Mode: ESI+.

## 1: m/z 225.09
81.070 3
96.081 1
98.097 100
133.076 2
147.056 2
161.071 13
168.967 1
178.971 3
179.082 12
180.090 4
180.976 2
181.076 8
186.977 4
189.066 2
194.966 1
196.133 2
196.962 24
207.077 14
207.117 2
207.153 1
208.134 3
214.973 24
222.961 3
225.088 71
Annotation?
Fragments with one fitting formula: 98.097 C6H12N+. RT 3.0 min.

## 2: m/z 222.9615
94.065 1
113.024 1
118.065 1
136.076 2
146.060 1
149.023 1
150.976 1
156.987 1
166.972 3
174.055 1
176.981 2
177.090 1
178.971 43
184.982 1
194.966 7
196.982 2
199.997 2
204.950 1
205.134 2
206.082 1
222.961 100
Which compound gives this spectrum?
Reads as inorganic or metal-containing ion. Confidence 0.80. RT 3.0 min.

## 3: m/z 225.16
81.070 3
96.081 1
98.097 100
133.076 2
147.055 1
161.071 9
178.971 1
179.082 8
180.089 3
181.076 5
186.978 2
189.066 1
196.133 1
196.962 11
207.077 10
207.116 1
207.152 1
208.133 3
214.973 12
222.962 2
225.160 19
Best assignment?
Fragments with one fitting formula: 98.097 C6H12N+. RT 3.0 min.

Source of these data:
Organism listed for the study: Pseudonitzschia
Instrument: Q-Exactive
Setting: coastal seawater site
Extract: unfiltered
Material: coastal seawater dissolved organic matter
Project: Pseudonitzschia Metabolomes
